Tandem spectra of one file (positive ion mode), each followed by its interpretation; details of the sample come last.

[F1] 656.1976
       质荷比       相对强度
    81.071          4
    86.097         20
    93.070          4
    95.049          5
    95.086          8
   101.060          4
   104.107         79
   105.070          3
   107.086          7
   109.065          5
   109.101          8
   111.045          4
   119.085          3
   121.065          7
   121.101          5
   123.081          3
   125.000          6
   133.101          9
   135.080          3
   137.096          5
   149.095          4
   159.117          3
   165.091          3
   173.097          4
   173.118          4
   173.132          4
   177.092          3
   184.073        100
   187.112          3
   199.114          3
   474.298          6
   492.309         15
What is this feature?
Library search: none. No confident formula. By mass alone: 121.065 C8H9O+, 109.101 C8H13+, 109.065 C7H9O+, 107.086 C8H11+, 104.107 C5H14NO+, 95.086 C7H11+, 95.049 C6H7O+, 86.097 C5H12N+. Often a marker: 104.107 (choline); isomers are possible. Retention time: 10.1 min.

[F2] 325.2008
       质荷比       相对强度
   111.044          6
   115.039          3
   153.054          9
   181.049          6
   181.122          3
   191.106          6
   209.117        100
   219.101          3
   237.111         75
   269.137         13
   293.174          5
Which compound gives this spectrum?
The ion is C18H29O5+. This scan alone may not settle the call. Retention time: 10.1 min.

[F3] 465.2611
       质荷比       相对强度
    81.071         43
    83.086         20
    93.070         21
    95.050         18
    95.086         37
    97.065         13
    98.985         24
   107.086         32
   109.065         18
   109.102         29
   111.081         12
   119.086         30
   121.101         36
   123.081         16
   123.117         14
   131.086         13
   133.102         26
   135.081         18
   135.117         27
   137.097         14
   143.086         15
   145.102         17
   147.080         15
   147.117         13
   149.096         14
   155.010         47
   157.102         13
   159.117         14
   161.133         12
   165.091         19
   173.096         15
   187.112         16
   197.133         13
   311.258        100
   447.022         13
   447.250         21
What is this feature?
Best ion formula, uncertain: C22H42O8P+. This scan alone may not settle the call. (p = 0.77). Retention time: 10.1 min.
Assigned peaks: m/z 81.071 C6H9+; m/z 83.086 C6H11+; m/z 93.070 C7H9+; m/z 95.050 C6H7O+; m/z 95.086 C7H11+; m/z 97.065 C6H9O+; m/z 98.985 H4O4P+; m/z 107.086 C8H11+; m/z 109.065 C7H9O+; m/z 109.102 C8H13+; m/z 111.081 C7H11O+; m/z 119.086 C9H11+; m/z 121.101 C9H13+; m/z 123.081 C8H11O+; m/z 123.117 C9H15+; m/z 131.086 C10H11+; m/z 135.081 C9H11O+; m/z 135.117 C10H15+; m/z 137.097 C9H13O+; m/z 143.086 C11H11+; m/z 147.080 C10H11O+; m/z 147.117 C11H15+; m/z 149.096 C10H13O+; m/z 155.010 C3H8O5P+; m/z 159.117 C12H15+; m/z 161.133 C12H17+; m/z 165.091 C10H13O2+; m/z 187.112 C13H15O+; m/z 197.133 C15H17+

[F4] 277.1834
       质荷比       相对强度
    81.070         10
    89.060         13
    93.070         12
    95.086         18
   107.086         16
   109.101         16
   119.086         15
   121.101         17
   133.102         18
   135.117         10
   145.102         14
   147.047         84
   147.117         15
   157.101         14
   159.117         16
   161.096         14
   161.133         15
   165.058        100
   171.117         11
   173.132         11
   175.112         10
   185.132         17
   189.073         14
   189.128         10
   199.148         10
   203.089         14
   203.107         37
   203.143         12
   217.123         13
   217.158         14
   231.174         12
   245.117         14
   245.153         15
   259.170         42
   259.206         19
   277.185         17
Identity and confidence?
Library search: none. No confident formula. By mass alone: 89.060 C4H9O2+. Retention time: 10.1 min.

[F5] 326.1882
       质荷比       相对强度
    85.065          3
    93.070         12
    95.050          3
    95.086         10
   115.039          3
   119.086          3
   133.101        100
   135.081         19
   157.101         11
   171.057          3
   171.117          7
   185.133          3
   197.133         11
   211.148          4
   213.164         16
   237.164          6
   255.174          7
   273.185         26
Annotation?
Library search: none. Ranked ion formulas (unconfirmed): C18H29ClNO2+ (74% of fragment height). By mass alone: 171.117 C13H15+, 135.081 C9H11O+, 95.086 C7H11+, 93.070 C7H9+. Retention time: 10.2 min.

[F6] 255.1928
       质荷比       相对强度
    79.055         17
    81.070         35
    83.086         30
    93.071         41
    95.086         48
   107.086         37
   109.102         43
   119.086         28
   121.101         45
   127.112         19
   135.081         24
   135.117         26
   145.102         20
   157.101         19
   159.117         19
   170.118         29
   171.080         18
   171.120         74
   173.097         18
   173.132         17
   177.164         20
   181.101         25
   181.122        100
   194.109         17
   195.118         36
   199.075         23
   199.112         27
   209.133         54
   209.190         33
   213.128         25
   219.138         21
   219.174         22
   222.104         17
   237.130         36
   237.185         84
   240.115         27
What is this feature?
Best ion formula, uncertain: C13H28NaO3+. Another ion of the same compound would help confirm this. Retention time: 10.0 min.

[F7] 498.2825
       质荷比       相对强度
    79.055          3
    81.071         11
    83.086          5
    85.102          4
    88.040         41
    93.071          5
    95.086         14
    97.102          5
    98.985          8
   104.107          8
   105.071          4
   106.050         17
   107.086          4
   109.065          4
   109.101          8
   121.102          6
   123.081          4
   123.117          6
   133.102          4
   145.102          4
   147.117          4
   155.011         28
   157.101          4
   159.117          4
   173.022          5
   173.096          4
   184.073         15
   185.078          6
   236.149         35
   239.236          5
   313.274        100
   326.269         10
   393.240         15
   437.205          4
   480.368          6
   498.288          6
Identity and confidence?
Probably LPS 16:0, C22H44NO9P, as [M+H]+. (p = 0.85). Retention time: 10.2 min.
Assigned peaks: m/z 81.071 C6H9+; m/z 83.086 C6H11+; m/z 88.040 C3H6NO2+; m/z 93.071 C7H9+; m/z 95.086 C7H11+; m/z 97.102 C7H13+; m/z 98.985 H4O4P+; m/z 104.107 C5H14NO+; m/z 106.050 C3H8NO3+; m/z 107.086 C8H11+; m/z 109.065 C7H9O+; m/z 109.101 C8H13+; m/z 121.102 C9H13+; m/z 123.117 C9H15+; m/z 147.117 C11H15+; m/z 155.011 C3H8O5P+; m/z 173.022 C3H10O6P+; m/z 184.073 C5H15NO4P+; m/z 236.149 C10H22NO5+; m/z 313.274 C19H37O3+ (C3H8NO6P lost); m/z 326.269 C19H36NO3+ (C3H9O6P lost); m/z 498.288 C22H45NO9P+ (precursor)

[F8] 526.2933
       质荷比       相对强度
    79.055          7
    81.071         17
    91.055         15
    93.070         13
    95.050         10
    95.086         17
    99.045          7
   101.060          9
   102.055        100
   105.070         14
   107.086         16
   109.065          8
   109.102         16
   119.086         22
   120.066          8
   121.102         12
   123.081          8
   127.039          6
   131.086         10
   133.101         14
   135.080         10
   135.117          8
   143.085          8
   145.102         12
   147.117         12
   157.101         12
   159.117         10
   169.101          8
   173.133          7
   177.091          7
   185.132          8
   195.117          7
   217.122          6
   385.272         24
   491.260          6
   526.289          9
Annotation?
Probably LPE 22:6, C27H44NO7P, as [M+H]+. (p = 0.78). Retention time: 10.0 min.
Assigned peaks: m/z 79.055 C6H7+; m/z 81.071 C6H9+; m/z 91.055 C7H7+; m/z 93.070 C7H9+; m/z 95.050 C6H7O+; m/z 95.086 C7H11+; m/z 99.045 C5H7O2+; m/z 101.060 C5H9O2+; m/z 102.055 C4H8NO2+; m/z 105.070 C8H9+; m/z 107.086 C8H11+; m/z 109.065 C7H9O+; m/z 109.102 C8H13+; m/z 119.086 C9H11+; m/z 120.066 C4H10NO3+; m/z 121.102 C9H13+; m/z 123.081 C8H11O+; m/z 127.039 C6H7O3+; m/z 131.086 C10H11+; m/z 135.080 C9H11O+; m/z 135.117 C10H15+; m/z 143.085 C11H11+; m/z 147.117 C11H15+; m/z 159.117 C12H15+; m/z 169.101 C13H13+; m/z 173.133 C13H17+; m/z 177.091 C11H13O2+; m/z 185.132 C14H17+; m/z 195.117 C15H15+; m/z 217.122 C14H17O2+; m/z 526.289 C27H45NO7P+ (precursor)

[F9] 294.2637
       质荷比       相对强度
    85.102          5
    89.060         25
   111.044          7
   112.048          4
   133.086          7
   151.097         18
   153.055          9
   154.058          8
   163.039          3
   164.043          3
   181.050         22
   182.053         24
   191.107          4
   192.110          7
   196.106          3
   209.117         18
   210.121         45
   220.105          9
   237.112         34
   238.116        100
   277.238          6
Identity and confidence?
Ion C15H36NO4+, likely [M+NH4]+ of C15H32O4; structure open. Much of the strong signal is not assigned to this ion. Retention time: 10.0 min.

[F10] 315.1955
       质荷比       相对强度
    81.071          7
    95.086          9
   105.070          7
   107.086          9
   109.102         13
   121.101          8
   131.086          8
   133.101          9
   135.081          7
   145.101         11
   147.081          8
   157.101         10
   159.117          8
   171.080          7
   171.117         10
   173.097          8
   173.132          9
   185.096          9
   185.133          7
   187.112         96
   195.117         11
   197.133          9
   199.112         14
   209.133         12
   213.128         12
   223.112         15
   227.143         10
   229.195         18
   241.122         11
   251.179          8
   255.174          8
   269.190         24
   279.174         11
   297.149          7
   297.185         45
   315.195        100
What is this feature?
Tentatively CC(C)c1ccc2c(c1)C(=O)CC1C(C)(C(=O)O)CCCC21C or a related isomer (C20H26O3, [M+H]+). Likely class: Prenol lipids. (p = 0.56). Retention time: 10.1 min.
Assigned peaks: m/z 81.071 C6H9+; m/z 95.086 C7H11+; m/z 105.070 C8H9+; m/z 107.086 C8H11+; m/z 109.102 C8H13+; m/z 121.101 C9H13+ (C11H14O3 lost); m/z 131.086 C10H11+ (C10H16O3 lost); m/z 135.081 C9H11O+ (C11H16O2 lost); m/z 147.081 C10H11O+ (C10H16O2 lost); m/z 159.117 C12H15+ (C8H12O3 lost); m/z 171.080 C12H11O+ (C8H16O2 lost); m/z 171.117 C13H15+ (C7H12O3 lost); m/z 173.132 C13H17+ (C7H10O3 lost); m/z 185.096 C13H13O+ (C7H14O2 lost); m/z 185.133 C14H17+ (C6H10O3 lost); m/z 187.112 C13H15O+ (C7H12O2 lost); m/z 195.117 C15H15+ (C5H12O3 lost); m/z 197.133 C15H17+ (C5H10O3 lost); m/z 199.112 C14H15O+ (C6H12O2 lost); m/z 209.133 C16H17+ (C4H10O3 lost); m/z 213.128 C15H17O+ (C5H10O2 lost); m/z 227.143 C16H19O+ (C4H8O2 lost); m/z 229.195 C17H25+ (C3H2O3 lost); m/z 241.122 C16H17O2+ (C4H10O lost); m/z 251.179 C19H23+ (CH2O2 + H2O lost); m/z 255.174 C18H23O+ (C2H4O2 lost); m/z 315.195 C20H27O3+ (precursor)
Structure candidates for C20H26O3 [M+H]+, most likely first: CC(C)c1ccc2c(c1)C(=O)CC1C(C)(C(=O)O)CCCC21C, p=0.15; not listed, p=0.85

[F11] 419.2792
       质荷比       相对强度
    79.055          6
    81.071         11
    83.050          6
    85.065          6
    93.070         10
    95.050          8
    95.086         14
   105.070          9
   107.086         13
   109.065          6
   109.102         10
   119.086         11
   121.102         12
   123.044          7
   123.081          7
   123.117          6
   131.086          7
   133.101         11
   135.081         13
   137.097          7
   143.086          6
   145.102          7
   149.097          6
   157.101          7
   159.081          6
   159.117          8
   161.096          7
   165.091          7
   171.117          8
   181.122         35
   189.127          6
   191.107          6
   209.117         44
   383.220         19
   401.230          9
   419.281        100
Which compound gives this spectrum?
The ion is C25H39O5+. (p = 1.00). Retention time: 10.0 min.
Assigned peaks: m/z 79.055 C6H7+; m/z 81.071 C6H9+; m/z 83.050 C5H7O+; m/z 85.065 C5H9O+; m/z 93.070 C7H9+; m/z 95.050 C6H7O+; m/z 95.086 C7H11+; m/z 105.070 C8H9+; m/z 107.086 C8H11+; m/z 109.065 C7H9O+; m/z 109.102 C8H13+; m/z 119.086 C9H11+; m/z 121.102 C9H13+; m/z 123.044 C7H7O2+; m/z 123.081 C8H11O+; m/z 123.117 C9H15+; m/z 131.086 C10H11+; m/z 135.081 C9H11O+; m/z 137.097 C9H13O+; m/z 143.086 C11H11+; m/z 149.097 C10H13O+; m/z 159.081 C11H11O+; m/z 159.117 C12H15+; m/z 161.096 C11H13O+; m/z 165.091 C10H13O2+; m/z 171.117 C13H15+; m/z 181.122 C11H17O2+; m/z 189.127 C13H17O+; m/z 191.107 C12H15O2+; m/z 419.281 C25H39O5+ (precursor)

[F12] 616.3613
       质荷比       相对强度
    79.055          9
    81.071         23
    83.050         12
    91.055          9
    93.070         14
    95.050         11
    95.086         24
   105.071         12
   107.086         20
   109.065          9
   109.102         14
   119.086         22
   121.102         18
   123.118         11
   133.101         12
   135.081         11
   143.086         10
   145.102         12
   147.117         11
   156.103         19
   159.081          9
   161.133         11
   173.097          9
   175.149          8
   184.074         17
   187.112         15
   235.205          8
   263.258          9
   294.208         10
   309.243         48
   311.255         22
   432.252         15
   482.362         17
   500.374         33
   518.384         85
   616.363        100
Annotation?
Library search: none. Ranked ion formulas (unconfirmed): C31H55NO9P+ (95% of fragment height). If right, neutral C31H54NO9P, [M+H]+. Assuming C31H55NO9P+: fragments: 432.252 C21H39NO6P+, 309.243 C19H33O3+, 187.112 C13H15O+, 184.074 C5H15NO4P+, 175.149 C13H19+, 161.133 C12H17+, 159.081 C11H11O+, 156.103 C8H14NO2+, 147.117 C11H15+, 143.086 C11H11+, 135.081 C9H11O+, 123.118 C9H15+, 121.102 C9H13+, 119.086 C9H11+, 109.102 C8H13+, 109.065 C7H9O+, 107.086 C8H11+, 105.071 C8H9+, 95.086 C7H11+, 95.050 C6H7O+, 93.070 C7H9+, 91.055 C7H7+, 83.050 C5H7O+, 81.071 C6H9+, 79.055 C6H7+. Retention time: 10.1 min.

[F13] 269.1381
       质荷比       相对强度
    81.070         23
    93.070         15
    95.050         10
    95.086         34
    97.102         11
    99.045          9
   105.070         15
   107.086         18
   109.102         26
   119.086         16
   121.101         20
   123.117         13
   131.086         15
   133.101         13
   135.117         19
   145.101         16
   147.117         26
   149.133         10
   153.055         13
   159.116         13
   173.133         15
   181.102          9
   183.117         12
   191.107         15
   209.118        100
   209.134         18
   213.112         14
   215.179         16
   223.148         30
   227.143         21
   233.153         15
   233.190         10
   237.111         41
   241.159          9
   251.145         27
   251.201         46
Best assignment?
Ion C14H21O5+, likely [M+H]+ of C14H20O5; structure open. (p = 0.90). Retention time: 10.1 min.
Assigned peaks: m/z 81.070 C6H9+ (C8H12O5 lost); m/z 93.070 C7H9+ (C7H12O5 lost); m/z 95.050 C6H7O+ (C8H14O4 lost); m/z 95.086 C7H11+ (C7H10O5 lost); m/z 97.102 C7H13+ (C7H8O5 lost); m/z 99.045 C5H7O2+ (C9H14O3 lost); m/z 105.070 C8H9+ (C6H12O5 lost); m/z 107.086 C8H11+ (C6H10O5 lost); m/z 109.102 C8H13+ (C6H8O5 lost); m/z 119.086 C9H11+ (C5H10O5 lost); m/z 121.101 C9H13+ (C5H8O5 lost); m/z 123.117 C9H15+ (C5H6O5 lost); m/z 131.086 C10H11+ (C4H10O5 lost); m/z 135.117 C10H15+ (C4H6O5 lost); m/z 147.117 C11H15+ (C3H6O5 lost); m/z 149.133 C11H17+ (C3H4O5 lost); m/z 153.055 C8H9O3+ (C6H12O2 lost); m/z 159.116 C12H15+ (C2H6O5 lost); m/z 173.133 C13H17+ (CH4O5 lost); m/z 191.107 C12H15O2+ (C2H6O3 lost); m/z 209.118 C12H17O3+ (C2H4O2 lost); m/z 213.112 C11H17O4+ (C3H4O lost)

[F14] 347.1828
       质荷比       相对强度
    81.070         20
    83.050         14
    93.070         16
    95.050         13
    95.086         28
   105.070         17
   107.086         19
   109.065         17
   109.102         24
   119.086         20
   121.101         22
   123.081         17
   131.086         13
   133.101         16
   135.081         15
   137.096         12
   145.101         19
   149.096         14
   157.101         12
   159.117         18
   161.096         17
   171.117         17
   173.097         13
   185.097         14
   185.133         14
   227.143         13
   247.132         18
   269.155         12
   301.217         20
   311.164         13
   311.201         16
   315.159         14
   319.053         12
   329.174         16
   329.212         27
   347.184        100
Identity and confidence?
Ion C18H28NaO5+, likely [M+Na]+ of C18H28O5; structure open. (p = 0.70). Retention time: 10.1 min.
Assigned peaks: m/z 81.070 C6H9+; m/z 83.050 C5H7O+; m/z 93.070 C7H9+; m/z 95.050 C6H7O+; m/z 95.086 C7H11+; m/z 105.070 C8H9+; m/z 107.086 C8H11+; m/z 109.065 C7H9O+; m/z 109.102 C8H13+; m/z 119.086 C9H11+; m/z 121.101 C9H13+; m/z 123.081 C8H11O+; m/z 131.086 C10H11+; m/z 135.081 C9H11O+; m/z 137.096 C9H13O+; m/z 149.096 C10H13O+ (C8H15NaO4 lost); m/z 159.117 C12H15+ (C6H13NaO5 lost); m/z 161.096 C11H13O+ (C7H15NaO4 lost); m/z 171.117 C13H15+ (C5H13NaO5 lost); m/z 185.097 C13H13O+ (C5H15NaO4 lost); m/z 185.133 C14H17+ (C4H11NaO5 lost); m/z 227.143 C16H19O+ (C2H9NaO4 lost); m/z 247.132 C13H20NaO3+ (C5H8O2 lost); m/z 269.155 C18H21O2+ (H7NaO3 lost); m/z 329.174 C18H26NaO4+ (H2O lost); m/z 347.184 C18H28NaO5+ (precursor)

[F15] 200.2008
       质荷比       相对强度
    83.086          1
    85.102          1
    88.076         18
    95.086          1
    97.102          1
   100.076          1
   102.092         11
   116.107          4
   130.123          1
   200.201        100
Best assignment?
[M+H]+ of C12H25NO; probably Dodecanamide, CCCCCCCCCCCC(N)=O or a near isomer. Likely class: Fatty Acyls. (p = 0.82). Retention time: 10.1 min.
Assigned peaks: m/z 83.086 C6H11+ (C6H15NO lost); m/z 88.076 C4H10NO+ (C8H16 lost); m/z 100.076 C5H10NO+ (C7H16 lost); m/z 102.092 C5H12NO+ (C7H14 lost); m/z 116.107 C6H14NO+ (C6H12 lost); m/z 130.123 C7H16NO+ (C5H10 lost); m/z 200.201 C12H26NO+ (precursor)
Structure candidates for C12H25NO [M+H]+, most likely first: Dodecanamide, CCCCCCCCCCCC(N)=O, p=0.82; not listed, p=0.18

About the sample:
Source given for the study: environmental samples
Instrument: Q Exactive
Preparation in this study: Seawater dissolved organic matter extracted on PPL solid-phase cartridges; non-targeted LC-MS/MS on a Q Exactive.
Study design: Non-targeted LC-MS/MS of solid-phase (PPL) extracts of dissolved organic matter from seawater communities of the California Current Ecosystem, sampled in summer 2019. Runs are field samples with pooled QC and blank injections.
Extract: PPL solid-phase extraction
Material: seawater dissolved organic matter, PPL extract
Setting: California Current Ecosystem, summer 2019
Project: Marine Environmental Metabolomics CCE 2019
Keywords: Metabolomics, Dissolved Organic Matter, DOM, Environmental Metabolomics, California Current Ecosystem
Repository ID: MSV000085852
